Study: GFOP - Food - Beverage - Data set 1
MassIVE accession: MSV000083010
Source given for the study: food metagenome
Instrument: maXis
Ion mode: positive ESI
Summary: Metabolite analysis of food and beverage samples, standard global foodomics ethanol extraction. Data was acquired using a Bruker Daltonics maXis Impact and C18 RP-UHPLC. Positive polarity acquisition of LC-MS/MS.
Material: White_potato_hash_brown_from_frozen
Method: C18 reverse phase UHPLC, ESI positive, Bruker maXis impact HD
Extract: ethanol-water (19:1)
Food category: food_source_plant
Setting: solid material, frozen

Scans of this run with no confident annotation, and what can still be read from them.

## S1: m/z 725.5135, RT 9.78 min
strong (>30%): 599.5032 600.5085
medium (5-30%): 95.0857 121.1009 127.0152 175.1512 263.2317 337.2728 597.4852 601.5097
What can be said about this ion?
Ion C41H74O8P+, likely [M+H]+ of C41H73O8P; structure open. Estimated probability 0.95.
Assigned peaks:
- 95.0857 C7H11+
- 121.1009 C9H13+
- 127.0152 C2H8O4P+
- 337.2728 C21H37O3+
- 599.5032 C39H67O4+
Candidates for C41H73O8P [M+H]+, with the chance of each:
- CCCCCC=CCC=CCCCCCCCC(=O)OCC(COP(=O)(O)OCC)OC(=O)CCCCCCCC=CCC=CCCCCC 30%
- CCC=CCC=CCC=CCCCCCCCCCC(=O)OC(COC(=O)CCCCCCCC=CCCCCCC)COP(=O)(O)OCC 9%
- other 61%

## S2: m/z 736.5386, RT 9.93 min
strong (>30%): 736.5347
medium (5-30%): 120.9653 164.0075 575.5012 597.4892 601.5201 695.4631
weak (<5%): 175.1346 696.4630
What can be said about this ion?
A weak lead: HexCer 34:2;O3, C40H75NO9, [M+Na]+. This ion alone may not settle the call. Estimated probability 0.60.

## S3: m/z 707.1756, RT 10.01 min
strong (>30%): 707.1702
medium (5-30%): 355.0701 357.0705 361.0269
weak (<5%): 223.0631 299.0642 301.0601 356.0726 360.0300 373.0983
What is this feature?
Reads as siloxane background ion. A better scan would help confirm this. Estimated probability 0.85.

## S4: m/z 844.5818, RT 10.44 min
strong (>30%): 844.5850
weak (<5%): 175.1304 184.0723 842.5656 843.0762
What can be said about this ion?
Best ion formula, uncertain: C49H83NO8P+. Estimated probability 0.53.
Assigned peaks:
- 175.1304 C9H19O3+
- 184.0723 C5H15NO4P+
- 844.5850 precursor

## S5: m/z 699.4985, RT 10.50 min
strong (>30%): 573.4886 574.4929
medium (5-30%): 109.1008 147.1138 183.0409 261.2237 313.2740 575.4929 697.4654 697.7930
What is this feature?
Tentatively CCC=CCC=CCC=CCCCCCCCC(=O)OC(COC(=O)CCCCCCCCCCCCCCC)COP(=O)(O)OCC or a related isomer (C39H71O8P, [M+H]+). Likely class: Glycerophospholipids. Estimated probability 0.66.
Assigned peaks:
- 109.1008 C8H13+
- 183.0409 C5H12O5P+
- 313.2740 C19H37O3+
- 573.4886 C37H65O4+
Candidates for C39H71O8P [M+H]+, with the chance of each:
- CCC=CCC=CCC=CCCCCCCCC(=O)OC(COC(=O)CCCCCCCCCCCCCCC)COP(=O)(O)OCC 66%
- CCC=CCC=CCC=CCCCCCCCC(=O)OCC(COP(=O)(O)OCC)OC(=O)CCCCCCCCCCCCCCC (in silico) 4%
- other 30%

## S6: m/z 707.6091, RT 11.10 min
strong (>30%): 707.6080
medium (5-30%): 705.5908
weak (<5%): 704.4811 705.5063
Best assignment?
Best ion formula, uncertain: C44H84ClN2S+. A better scan would help confirm this.

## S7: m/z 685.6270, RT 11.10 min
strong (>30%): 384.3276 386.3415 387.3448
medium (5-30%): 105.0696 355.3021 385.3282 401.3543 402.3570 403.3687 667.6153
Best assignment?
Best ion formula, uncertain: C44H81N2O3+. Estimated probability 0.59.
Assigned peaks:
- 105.0696 C8H9+
- 384.3276 C26H42NO+
- 386.3415 C26H44NO+
- 401.3543 C26H45N2O+
- 403.3687 C26H47N2O+
- 667.6153 C44H79N2O2+ loss of H2O
Candidates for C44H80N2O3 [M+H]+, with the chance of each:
- CCCCCCCCCCCCCCCCCC(=O)NCc1cccc(CNC(=O)CCCCCCCCCCC(O)CCCCCC)c1 26%
- other 74%

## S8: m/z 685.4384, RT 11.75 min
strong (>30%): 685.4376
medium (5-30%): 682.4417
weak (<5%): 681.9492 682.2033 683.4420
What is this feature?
Best ion formula, uncertain: C42H63NaO4P+. This ion alone may not settle the call.

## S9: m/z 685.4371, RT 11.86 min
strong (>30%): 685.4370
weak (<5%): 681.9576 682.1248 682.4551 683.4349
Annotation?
The ion is C42H63NaO4P+. This ion alone may not settle the call.

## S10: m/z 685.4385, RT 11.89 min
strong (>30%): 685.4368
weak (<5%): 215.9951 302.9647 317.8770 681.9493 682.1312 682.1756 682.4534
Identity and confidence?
Best ion formula, uncertain: C42H63NaO4P+. This ion alone may not settle the call.

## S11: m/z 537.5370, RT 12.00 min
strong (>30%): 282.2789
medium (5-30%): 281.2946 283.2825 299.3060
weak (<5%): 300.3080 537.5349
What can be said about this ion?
Tentatively N-[2-(hexadecanoylamino)ethyl]hexadecanamide, CCCCCCCCCCCCCCCC(=O)NCCNC(=O)CCCCCCCCCCCCCCC or a related isomer (C34H68N2O2, [M+H]+). Likely class: Fatty Acyls. Estimated probability 0.68.
Assigned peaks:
- 281.2946 C18H37N2+
- 282.2789 C18H36NO+
- 299.3060 C18H39N2O+
- 537.5349 precursor
Candidates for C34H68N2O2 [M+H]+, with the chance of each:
- N-[2-(hexadecanoylamino)ethyl]hexadecanamide, CCCCCCCCCCCCCCCC(=O)NCCNC(=O)CCCCCCCCCCCCCCC 68%
- other 32%

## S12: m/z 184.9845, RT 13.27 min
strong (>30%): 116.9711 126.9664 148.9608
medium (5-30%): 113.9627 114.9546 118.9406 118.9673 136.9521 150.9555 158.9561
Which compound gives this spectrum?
Reads as inorganic or metal-containing ion. Estimated probability 0.80.
